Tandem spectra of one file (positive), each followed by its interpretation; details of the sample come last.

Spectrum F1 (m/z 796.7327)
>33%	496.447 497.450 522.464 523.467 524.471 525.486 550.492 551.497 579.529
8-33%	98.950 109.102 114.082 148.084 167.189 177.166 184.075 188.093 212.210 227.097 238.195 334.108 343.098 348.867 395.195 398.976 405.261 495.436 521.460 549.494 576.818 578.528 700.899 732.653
Ion formula probably C49H96NO6+. The selected precursor is its M+2 isotope peak. Retention 27.3 min.

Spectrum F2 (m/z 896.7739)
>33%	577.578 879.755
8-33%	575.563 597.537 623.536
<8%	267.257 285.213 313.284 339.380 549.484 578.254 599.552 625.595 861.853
Ion formula probably C57H102NO6+. Retention 27.4 min.

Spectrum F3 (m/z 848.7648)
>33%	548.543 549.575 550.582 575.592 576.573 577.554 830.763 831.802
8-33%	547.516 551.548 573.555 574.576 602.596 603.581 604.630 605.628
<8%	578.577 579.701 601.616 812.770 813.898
Ion formula probably C53H100NO6+. The selected precursor is its M+2 isotope peak. Retention 27.4 min.

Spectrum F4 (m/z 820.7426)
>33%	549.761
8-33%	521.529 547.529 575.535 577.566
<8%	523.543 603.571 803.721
Ion formula C51H98NO6+; adduct and structure open. This scan alone may not settle the call. Some main peaks are unassigned, so the spectrum may be mixed. Retention 27.4 min.

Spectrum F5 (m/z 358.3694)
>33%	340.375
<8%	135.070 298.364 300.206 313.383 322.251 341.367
Ion formula probably C22H48NO2+. Retention 27.4 min.

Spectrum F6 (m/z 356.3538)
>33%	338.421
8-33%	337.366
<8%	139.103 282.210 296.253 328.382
Ion formula C22H46NO2+; adduct and structure open. Some main peaks are unassigned, so the spectrum may be mixed. Retention 27.4 min.

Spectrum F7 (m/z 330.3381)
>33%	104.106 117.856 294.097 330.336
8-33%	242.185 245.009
Ion formula probably C20H44NO2+. Some main peaks are unassigned, so the spectrum may be mixed. Retention 27.4 min.

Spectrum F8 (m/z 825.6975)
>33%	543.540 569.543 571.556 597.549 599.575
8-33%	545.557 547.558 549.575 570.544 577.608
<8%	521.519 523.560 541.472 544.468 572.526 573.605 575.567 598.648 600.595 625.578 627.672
Ion formula C51H94NaO6+; adduct and structure open. This scan alone may not settle the call. Retention 27.4 min.

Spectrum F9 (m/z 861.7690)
>33%	561.563 [C38H73O2+] 562.547 575.568 576.642 589.576 590.590 [C39H76NO2+] 843.706 844.798
8-33%	537.580 538.587 539.597 547.551 548.569 549.567 550.610 563.553 564.566 [C41H72+•] 573.495 574.597 577.609 588.598 591.671 592.680 601.571 [C39H73N2O2+] 602.675 603.645 [C42H83O+] 801.813
<8%	535.625 540.623 578.721 587.681 605.654 633.678 803.757 825.685 827.054
Ion formula probably C53H101N2O6+. Another ion of the same compound would help confirm this. (p = 0.86). Retention 27.5 min.

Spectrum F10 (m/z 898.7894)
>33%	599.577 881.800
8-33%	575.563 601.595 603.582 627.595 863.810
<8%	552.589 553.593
Ion formula probably C57H104NO6+. Some main peaks are unassigned, so the spectrum may be mixed. Retention 27.5 min.

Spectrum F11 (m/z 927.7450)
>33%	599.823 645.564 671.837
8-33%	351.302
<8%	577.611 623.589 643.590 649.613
Ion formula C59H100NaO6+; adduct and structure open. This scan alone may not settle the call. Some main peaks are unassigned, so the spectrum may be mixed. Retention 27.5 min.

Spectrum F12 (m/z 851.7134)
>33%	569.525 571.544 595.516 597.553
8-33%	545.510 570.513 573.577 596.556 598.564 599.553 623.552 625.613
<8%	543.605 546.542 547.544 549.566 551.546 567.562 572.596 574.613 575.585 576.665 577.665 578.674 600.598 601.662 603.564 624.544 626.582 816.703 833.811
Ion formula C53H96NaO6+; adduct and structure open. This scan alone may not settle the call. Retention 27.5 min.

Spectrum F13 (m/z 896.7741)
>33%	551.509 [C38H65NO+•]
8-33%	623.461 879.713
<8%	293.183 311.209 313.228 595.504
Ion formula C57H102NO6+; adduct and structure open. Class: Glycerolipids. This scan alone may not settle the call. (p = 0.98). Retention 27.5 min.

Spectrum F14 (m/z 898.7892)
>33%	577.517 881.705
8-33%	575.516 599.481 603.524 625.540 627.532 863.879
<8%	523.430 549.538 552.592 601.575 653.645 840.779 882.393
Ion formula C57H104NO6+; adduct and structure open. Some main peaks are unassigned, so the spectrum may be mixed. Retention 27.6 min.

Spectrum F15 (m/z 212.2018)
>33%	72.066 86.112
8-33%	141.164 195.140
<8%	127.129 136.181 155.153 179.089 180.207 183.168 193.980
Ion formula probably C13H26NO+. This scan alone may not settle the call. Some main peaks are unassigned, so the spectrum may be mixed. Retention 27.6 min.

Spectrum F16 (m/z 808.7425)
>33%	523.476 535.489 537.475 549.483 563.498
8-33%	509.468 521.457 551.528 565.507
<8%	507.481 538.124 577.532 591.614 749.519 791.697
Ion formula C50H98NO6+; adduct and structure open. Retention 27.7 min.

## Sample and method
Species: Homo sapiens
Instrument: LTQ Orbitrap Velos
Study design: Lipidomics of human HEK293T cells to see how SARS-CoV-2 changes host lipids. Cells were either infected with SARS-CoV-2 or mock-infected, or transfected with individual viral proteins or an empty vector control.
Time: 48 h
Strain: HEK293T
Material: cells
Treatment: viral protein NSP13 plasmid
Data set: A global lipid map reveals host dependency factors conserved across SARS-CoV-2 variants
